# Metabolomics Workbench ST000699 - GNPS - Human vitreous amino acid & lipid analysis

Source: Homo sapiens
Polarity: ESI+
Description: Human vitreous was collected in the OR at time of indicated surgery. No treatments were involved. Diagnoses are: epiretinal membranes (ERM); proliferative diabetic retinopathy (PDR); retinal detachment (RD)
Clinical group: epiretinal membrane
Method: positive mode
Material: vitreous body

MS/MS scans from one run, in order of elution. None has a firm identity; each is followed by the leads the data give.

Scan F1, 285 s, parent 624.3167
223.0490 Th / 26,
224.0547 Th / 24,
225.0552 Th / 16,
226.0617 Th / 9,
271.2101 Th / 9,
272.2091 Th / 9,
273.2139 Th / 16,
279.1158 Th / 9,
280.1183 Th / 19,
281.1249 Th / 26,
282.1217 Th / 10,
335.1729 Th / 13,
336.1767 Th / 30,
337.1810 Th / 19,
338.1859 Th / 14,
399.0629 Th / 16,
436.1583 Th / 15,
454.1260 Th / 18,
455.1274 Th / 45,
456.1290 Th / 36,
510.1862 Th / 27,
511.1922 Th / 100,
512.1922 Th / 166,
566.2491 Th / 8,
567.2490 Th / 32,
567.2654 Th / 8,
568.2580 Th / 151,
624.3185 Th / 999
Neutral losses: C4H8 to 568.2580. Candidate ion formulas, none certain: C35H46NO9+ (score 0.17, explains 87%). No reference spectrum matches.

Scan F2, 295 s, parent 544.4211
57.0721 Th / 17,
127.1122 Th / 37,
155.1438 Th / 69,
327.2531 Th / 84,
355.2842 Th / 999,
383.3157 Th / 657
Tentative composition C30H58NO7+.
Annotated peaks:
- 383.3157 C23H43O4+
- 355.2842 C21H39O4+
- 327.2531 C19H35O4+
- 155.1438 C10H19O+

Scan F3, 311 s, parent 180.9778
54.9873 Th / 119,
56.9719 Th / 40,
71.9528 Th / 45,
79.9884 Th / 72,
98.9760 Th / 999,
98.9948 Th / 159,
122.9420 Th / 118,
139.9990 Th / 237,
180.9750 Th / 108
Likely inorganic or metal-containing ion.

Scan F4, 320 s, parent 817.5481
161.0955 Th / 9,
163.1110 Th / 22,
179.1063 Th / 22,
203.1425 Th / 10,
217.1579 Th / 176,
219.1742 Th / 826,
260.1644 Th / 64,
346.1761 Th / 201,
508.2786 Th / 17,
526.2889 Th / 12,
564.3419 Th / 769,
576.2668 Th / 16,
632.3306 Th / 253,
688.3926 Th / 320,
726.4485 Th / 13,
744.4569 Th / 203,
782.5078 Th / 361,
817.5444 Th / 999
Likely formula C48H69N3O7 ([M+NH4]+, ion C48H73N4O7+). Class: Benzene and substituted derivatives.
Chance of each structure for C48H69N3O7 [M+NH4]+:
- CC(C)(C)c1cc(Cn2c(=O)n(Cc3cc(C(C)(C)C)c(O)c(C(C)(C)C)c3)c(=O)n(C(O)c3cc(C(C)(C)C)c(O)c(C(C)(C)C)c3)c2=O)cc(C(C)(C)C)c1O (in silico) (12%)
- CC(C)(C)c1cc(Cn2c(=O)n(Cc3cc(C(C)(C)C)c(O)c(C(C)(C)C)c3)c(=O)n(Cc3cc(C(C)(C)C)c(O)c(C(C)(C)CO)c3)c2=O)cc(C(C)(C)C)c1O (in silico) (4%)
- other (84%)
Annotated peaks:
- 817.5444 C48H73N4O7+ precursor
- 782.5078 C48H68N3O6+ (H2O + NH3 lost)
- 744.4569 C44H62N3O7+ (C4H11N lost)
- 688.3926 C40H54N3O7+
- 632.3306 C36H46N3O7+
- 564.3419 C33H46N3O5+
- 346.1761 C18H24N3O4+
- 260.1644 C16H22NO2+
- 219.1742 C15H23O+
- 217.1579 C15H21O+

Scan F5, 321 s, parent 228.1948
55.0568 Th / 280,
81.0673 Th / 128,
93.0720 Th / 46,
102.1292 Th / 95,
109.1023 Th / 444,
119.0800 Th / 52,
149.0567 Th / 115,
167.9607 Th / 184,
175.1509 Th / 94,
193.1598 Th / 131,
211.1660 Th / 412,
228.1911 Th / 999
Fragments with one fitting formula: 102.1292 C6H16N+. No confident formula. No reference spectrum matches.

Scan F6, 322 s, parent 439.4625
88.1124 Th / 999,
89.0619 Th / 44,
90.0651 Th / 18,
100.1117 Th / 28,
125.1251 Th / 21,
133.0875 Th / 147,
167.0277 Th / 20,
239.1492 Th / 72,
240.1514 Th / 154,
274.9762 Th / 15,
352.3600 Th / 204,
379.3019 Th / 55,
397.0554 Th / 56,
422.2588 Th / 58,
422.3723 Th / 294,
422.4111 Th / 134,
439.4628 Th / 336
Tentative composition C28H59N2O+. A better scan would help confirm this.
Annotated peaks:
- 439.4628 C28H59N2O+ precursor
- 352.3600 C23H46NO+ (C5H13N lost)
- 88.1124 C5H14N+

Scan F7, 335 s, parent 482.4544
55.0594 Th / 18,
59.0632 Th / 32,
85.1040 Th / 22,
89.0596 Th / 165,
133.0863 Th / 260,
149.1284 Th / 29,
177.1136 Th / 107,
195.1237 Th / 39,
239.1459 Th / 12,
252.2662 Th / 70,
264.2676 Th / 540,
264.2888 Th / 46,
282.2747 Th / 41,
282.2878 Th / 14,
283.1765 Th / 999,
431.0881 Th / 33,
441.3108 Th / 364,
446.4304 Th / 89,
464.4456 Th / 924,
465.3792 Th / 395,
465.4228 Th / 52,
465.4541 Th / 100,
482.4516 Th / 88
Neutral losses: H2O to 464.4456. Fragments with one fitting formula: 89.0596 C4H9O2+. Often a marker: 89.0596 (polyethylene glycol unit); isomers are possible. No confident formula. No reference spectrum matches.

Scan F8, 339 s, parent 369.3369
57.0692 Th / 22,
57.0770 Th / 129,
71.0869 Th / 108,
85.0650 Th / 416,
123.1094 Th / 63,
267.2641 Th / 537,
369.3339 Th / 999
Tentative composition C23H45O3+. A better scan would help confirm this.

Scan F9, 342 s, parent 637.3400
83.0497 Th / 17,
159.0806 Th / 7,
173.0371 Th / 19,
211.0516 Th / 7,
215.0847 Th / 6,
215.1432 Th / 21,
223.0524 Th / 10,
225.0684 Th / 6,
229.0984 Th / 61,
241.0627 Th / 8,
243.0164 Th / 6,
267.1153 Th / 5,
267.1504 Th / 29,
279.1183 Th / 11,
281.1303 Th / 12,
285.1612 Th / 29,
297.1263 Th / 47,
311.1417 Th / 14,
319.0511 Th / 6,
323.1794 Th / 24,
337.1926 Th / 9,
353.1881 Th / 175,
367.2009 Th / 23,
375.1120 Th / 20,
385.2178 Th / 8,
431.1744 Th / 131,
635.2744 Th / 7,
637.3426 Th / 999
Candidate ion formulas, none certain: C34H55O7P2+ (score 0.19, explains 97%). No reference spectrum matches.

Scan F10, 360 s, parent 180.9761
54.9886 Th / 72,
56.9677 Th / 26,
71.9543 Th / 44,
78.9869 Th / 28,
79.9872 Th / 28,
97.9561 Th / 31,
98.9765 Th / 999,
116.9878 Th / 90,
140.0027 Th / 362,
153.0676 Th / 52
Likely inorganic or metal-containing ion.

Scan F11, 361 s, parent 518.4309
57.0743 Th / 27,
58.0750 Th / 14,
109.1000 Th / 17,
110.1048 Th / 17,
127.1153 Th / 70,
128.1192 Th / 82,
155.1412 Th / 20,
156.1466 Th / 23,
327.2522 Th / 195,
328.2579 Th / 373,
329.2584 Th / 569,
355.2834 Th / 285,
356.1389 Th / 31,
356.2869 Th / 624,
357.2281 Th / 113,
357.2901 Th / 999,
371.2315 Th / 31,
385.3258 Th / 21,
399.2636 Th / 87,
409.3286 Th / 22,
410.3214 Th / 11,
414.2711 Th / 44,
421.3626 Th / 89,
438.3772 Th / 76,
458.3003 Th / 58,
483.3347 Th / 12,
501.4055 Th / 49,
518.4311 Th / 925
Tentative composition C29H58NO6+. What was isolated is the M+2 isotope of that ion.

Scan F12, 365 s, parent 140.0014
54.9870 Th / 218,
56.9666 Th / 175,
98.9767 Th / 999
Likely inorganic or metal-containing ion.

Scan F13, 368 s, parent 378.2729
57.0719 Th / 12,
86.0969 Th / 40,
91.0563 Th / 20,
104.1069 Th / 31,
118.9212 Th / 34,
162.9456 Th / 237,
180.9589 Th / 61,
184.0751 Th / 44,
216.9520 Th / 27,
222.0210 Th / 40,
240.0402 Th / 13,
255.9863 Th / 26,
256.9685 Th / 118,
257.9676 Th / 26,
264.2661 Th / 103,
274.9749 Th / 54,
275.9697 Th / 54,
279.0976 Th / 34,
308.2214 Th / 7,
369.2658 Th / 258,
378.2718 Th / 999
Fragments with one fitting formula: 104.1069 C5H14NO+, 86.0969 C5H12N+. No confident formula. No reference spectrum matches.

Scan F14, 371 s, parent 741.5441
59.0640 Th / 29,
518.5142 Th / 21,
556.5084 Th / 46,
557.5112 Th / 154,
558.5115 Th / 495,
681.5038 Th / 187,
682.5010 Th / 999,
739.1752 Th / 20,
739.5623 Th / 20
Tentative composition C42H78O8P+. Another ion of the same compound would help confirm this.

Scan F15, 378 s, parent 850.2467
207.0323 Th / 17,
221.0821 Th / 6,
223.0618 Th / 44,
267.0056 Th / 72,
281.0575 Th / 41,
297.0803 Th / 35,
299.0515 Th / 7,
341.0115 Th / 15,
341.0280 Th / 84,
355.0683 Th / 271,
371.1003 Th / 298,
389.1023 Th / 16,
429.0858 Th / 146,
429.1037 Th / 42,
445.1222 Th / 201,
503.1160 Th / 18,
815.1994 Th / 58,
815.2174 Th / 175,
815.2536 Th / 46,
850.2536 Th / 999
Likely siloxane background ion.

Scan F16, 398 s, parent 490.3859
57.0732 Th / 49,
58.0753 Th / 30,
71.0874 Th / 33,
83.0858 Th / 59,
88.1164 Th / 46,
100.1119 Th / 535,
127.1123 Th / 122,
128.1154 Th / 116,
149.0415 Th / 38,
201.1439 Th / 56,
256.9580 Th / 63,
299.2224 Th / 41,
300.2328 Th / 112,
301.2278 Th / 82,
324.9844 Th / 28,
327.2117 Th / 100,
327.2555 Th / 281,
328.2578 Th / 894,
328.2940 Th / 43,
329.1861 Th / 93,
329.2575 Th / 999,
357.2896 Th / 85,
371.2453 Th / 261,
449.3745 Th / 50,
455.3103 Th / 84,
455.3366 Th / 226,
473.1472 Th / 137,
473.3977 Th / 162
Fragments with one fitting formula: 100.1119 C6H14N+, 83.0858 C6H11+. No confident formula. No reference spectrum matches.

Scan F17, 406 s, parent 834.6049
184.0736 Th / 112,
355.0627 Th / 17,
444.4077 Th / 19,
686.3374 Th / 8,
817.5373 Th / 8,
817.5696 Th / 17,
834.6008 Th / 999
A weak lead: PC 40:6, C48H84NO8P, [M+H]+. Another ion of the same compound would help confirm this.
Annotated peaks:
- 834.6008 C48H85NO8P+ precursor
- 817.5696 C48H82O8P+ (NH3 lost)
- 444.4077 C26H54NO4+
- 184.0736 C5H15NO4P+

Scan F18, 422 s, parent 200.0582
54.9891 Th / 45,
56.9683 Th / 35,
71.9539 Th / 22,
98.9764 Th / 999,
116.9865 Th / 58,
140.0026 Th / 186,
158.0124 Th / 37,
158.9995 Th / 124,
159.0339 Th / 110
Probably not a sample metabolite as such: calcium adduct ion, CaC7H14NO3+.

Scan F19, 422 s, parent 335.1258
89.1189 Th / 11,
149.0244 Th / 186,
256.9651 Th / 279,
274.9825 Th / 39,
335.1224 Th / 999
Tentative composition C19H20NaO4+.
